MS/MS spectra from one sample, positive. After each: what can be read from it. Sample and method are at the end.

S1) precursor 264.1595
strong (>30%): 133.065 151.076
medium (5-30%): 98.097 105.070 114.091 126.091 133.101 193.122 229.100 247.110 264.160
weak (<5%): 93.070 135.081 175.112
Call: Ion C15H22NO3+, likely [M+H]+ of C15H21NO3; structure open. Confidence 0.72. RT = 6.9 min.
Peaks:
98.097: C6H12N+ (C9H10O3 lost)
105.070: C8H9+ (C7H13NO3 lost)
114.091: C6H12NO+ (C9H10O2 lost)
126.091: C7H12NO+ (C8H10O2 lost)
133.065: C9H9O+ (C6H13NO2 lost)
133.101: C10H13+ (C5H9NO3 lost)
135.081: C9H11O+ (C6H11NO2 lost)
151.076: C9H11O2+ (C6H11NO lost)
175.112: C12H15O+ (C3H7NO2 lost)
193.122: C12H17O2+ (C3H5NO lost)
264.160: C15H22NO3+ (precursor)

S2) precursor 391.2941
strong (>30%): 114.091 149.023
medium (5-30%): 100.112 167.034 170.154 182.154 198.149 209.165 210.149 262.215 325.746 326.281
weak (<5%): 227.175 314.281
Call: Fragments with one fitting formula: 170.154 C10H20NO+, 114.091 C6H12NO+, 100.112 C6H14N+. RT = 6.9 min

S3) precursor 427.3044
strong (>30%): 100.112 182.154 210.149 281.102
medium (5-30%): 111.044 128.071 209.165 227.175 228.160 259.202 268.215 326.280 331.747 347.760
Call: Fragments with one fitting formula: 128.071 C6H10NO2+, 111.044 C6H7O2+, 100.112 C6H14N+. RT = 6.9 min

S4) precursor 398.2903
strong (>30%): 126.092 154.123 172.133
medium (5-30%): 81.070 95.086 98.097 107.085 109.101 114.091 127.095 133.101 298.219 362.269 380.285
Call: Best ion formula, uncertain: C22H40NO5+. This spectrum alone may not be enough to confirm it. Confidence 0.73. RT = 9.5 min.
Peaks:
81.070: C6H9+
95.086: C7H11+
98.097: C6H12N+
107.085: C8H11+
109.101: C8H13+
114.091: C6H12NO+
126.092: C7H12NO+
133.101: C10H13+
154.123: C9H16NO+
172.133: C9H18NO2+
362.269: C22H36NO3+ (2 H2O lost)

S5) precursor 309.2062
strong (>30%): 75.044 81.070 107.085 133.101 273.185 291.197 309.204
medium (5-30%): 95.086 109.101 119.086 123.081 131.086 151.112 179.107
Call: Mass differences fit H2O to 291.197, 2 H2O to 273.185. Fragments with one fitting formula: 151.112 C10H15O+, 133.101 C10H13+, 131.086 C10H11+, 123.081 C8H11O+, 119.086 C9H11+, 109.101 C8H13+, 107.085 C8H11+, 95.086 C7H11+, 81.070 C6H9+, 75.044 C3H7O2+. RT = 9.6 min

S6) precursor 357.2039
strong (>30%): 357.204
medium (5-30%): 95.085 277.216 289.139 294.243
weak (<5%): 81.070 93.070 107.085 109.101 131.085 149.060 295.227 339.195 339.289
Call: Ion C20H30NaO4+, likely [M+Na]+ of C20H30O4; structure open. This ion alone may not settle the call. Confidence 0.78. RT = 9.6 min.
Peaks:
81.070: C6H9+
93.070: C7H9+
95.085: C7H11+
107.085: C8H11+
109.101: C8H13+
131.085: C10H11+
149.060: C9H9O2+
277.216: C18H29O2+ (C2HNaO2 lost)
357.204: C20H30NaO4+ (precursor)

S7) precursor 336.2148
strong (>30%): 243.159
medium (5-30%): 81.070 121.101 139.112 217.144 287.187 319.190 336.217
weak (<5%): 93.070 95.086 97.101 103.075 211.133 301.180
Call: Best ion formula, uncertain: C17H31NNaO4+. This ion alone may not settle the call. Confidence 0.90. RT = 9.7 min.
Peaks:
81.070: C6H9+
103.075: C5H11O2+
121.101: C9H13+
139.112: C9H15O+ (C8H16NNaO3 lost)
217.144: C11H21O4+ (C6H10NNa lost)
243.159: C13H23O4+ (C4H8NNa lost)
336.217: C17H31NNaO4+ (precursor)

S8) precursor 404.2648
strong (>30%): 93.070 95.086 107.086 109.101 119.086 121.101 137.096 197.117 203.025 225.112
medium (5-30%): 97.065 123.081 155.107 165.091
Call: Ion C20H38NO7+, likely [M+NH4]+ of C20H34O7; structure open. Confidence 0.90. RT = 10.1 min.
Peaks:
93.070: C7H9+
95.086: C7H11+
97.065: C6H9O+
107.086: C8H11+
109.101: C8H13+
119.086: C9H11+
121.101: C9H13+
123.081: C8H11O+
137.096: C9H13O+
155.107: C9H15O2+
165.091: C10H13O2+
197.117: C11H17O3+

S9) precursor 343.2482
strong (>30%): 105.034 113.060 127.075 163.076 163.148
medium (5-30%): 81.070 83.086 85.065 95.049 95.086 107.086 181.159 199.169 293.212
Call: Best ion formula, uncertain: C19H35O5+. Confidence 0.84. RT = 10.4 min.
Peaks:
81.070: C6H9+
83.086: C6H11+
85.065: C5H9O+
95.049: C6H7O+
95.086: C7H11+
105.034: C7H5O+
107.086: C8H11+
113.060: C6H9O2+
127.075: C7H11O2+
163.076: C10H11O2+ (C9H24O3 lost)
163.148: C12H19+ (C7H16O5 lost)
181.159: C12H21O+ (C7H14O4 lost)
199.169: C12H23O2+ (C7H12O3 lost)
293.212: C18H29O3+ (CH6O2 lost)

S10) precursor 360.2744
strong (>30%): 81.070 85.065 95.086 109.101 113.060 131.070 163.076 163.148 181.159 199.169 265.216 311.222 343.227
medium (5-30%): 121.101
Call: Ion C19H38NO5+, likely [M+NH4]+ of C19H34O5; structure open. Confidence 0.86. RT = 10.7 min.
Peaks:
81.070: C6H9+
85.065: C5H9O+
95.086: C7H11+
109.101: C8H13+
113.060: C6H9O2+
121.101: C9H13+
131.070: C6H11O3+
163.076: C10H11O2+ (C9H27NO3 lost)
163.148: C12H19+ (C7H19NO5 lost)
181.159: C12H21O+ (C7H17NO4 lost)
199.169: C12H23O2+ (C7H15NO3 lost)
265.216: C17H29O2+ (C2H9NO3 lost)
311.222: C18H31O4+ (CH7NO lost)

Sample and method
Source given for the study: environmental samples
Acquired on: Q Exactive
Study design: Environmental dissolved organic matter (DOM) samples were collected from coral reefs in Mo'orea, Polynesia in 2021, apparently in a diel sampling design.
Material: reef water dissolved organic matter
Setting: coral reef
Title: Moorea2021 Diel PearlJam Recharge
Keywords: Coral reefs, DOM
MassIVE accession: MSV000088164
